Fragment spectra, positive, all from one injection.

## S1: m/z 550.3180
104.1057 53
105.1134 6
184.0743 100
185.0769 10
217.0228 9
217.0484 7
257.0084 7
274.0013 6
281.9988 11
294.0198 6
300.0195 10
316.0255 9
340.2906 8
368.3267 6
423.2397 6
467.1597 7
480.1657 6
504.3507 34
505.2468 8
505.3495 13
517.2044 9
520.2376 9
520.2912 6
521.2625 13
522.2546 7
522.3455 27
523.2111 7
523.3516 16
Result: Tentative composition C26H49NO9P+. A better scan would help confirm this. Estimated probability 0.75. Elutes at 410 s.
Peaks:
- 104.1057 C5H14NO+
- 281.9988 C7H9NO9P+

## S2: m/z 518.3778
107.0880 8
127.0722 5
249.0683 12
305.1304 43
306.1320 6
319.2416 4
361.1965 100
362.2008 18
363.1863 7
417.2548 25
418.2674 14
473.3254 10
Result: Formula candidates: C38H48N+ (72% of fragment height). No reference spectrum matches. Elutes at 568 s.

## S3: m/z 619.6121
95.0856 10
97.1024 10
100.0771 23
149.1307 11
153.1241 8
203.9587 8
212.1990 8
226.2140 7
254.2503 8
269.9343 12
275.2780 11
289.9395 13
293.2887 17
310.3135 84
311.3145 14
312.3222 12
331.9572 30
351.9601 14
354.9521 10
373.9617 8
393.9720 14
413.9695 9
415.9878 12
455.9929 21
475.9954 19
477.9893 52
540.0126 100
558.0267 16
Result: Reads as inorganic or metal-containing ion. A better scan would help confirm this. Estimated probability 0.78. Elutes at 539 s.

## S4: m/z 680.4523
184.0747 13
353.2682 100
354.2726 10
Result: Likely formula C34H66NO10P ([M+H]+, ion C34H67NO10P+). Likely class: Glycerophospholipids. Estimated probability 0.86. Elutes at 490 s.
Peaks:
- 353.2682 C21H37O4+

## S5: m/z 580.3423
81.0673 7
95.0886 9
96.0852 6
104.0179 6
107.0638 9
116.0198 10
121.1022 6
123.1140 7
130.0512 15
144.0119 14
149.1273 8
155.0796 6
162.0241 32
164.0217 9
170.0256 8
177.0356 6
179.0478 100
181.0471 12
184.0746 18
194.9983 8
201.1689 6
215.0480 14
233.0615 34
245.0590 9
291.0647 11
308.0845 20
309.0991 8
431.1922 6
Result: Tentatively CC(C)=CCCC(C)=CCCC(C)=CCCC(C)=CCNC(CCC(=O)NC(CS)C(=O)NCC(=O)O)C(=O)O or a related isomer (C30H49N3O6S, [M+H]+). Likely class: Carboxylic acids and derivatives. Estimated probability 0.50. Elutes at 396 s.
Chance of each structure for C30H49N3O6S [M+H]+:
- 0.40 CC(C)=CCCC(C)=CCCC(C)=CCCC(C)=CCNC(CCC(=O)NC(CS)C(=O)NCC(=O)O)C(=O)O
- 0.21 CC(C)=CCCC(C)=CCCC(C)=CCCC(C)=CCSCC(NC(=O)CCC(N)C(=O)O)C(=O)NCC(=O)O
- 0.39 none of these
Peaks:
- 107.0638 C3H11N2S+
- 121.1022 C9H13+
- 130.0512 C5H8NO3+
- 144.0119 C5H6NO2S+
- 149.1273 C6H17N2O2+
- 170.0256 C7H8NO2S+
- 177.0356 C10H9OS+

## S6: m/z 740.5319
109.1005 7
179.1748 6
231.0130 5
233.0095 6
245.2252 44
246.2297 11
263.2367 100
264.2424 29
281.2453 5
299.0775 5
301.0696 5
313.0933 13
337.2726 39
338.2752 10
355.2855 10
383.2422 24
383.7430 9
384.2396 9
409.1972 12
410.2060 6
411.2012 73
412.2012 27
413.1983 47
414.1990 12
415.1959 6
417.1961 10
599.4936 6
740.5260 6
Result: Tentative composition C42H76O8P+. What was isolated is the M+1 isotope of that ion. Estimated probability 0.64. Elutes at 469 s.

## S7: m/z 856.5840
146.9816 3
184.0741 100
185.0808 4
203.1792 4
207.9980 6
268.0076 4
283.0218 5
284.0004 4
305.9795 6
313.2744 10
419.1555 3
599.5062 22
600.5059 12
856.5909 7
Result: Likely formula C50H82NO8P ([M+H]+, ion C50H83NO8P+). Likely class: Glycerophospholipids. Estimated probability 0.88. Elutes at 572 s.
Peaks:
- 185.0808 C9H13O4+
- 313.2744 C19H37O3+
- 599.5062 C39H67O4+
- 600.5059 C35H71NO4P+
- 856.5909 precursor

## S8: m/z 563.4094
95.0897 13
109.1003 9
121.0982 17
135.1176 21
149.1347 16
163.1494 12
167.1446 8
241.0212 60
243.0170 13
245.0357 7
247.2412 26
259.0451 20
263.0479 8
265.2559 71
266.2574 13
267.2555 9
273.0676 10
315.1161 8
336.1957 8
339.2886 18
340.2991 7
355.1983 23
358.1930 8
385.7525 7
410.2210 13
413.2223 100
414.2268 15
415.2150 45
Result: Fragments with one fitting formula: 163.1494 C12H19+, 135.1176 C10H15+. No confident formula. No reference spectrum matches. Elutes at 494 s.

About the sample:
Source: Mus musculus
MS platform: maXis
Method: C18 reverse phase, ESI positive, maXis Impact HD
Material: gall bladder
Background: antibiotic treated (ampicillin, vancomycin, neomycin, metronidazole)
Health: healthy
Treatment: gavage of Glycocholic acid
Extract: methanol-water (7:3)
Title: Antibiotic Mice All Tissue
Keywords: Antibiotics, Bile Acids, Mice tissue
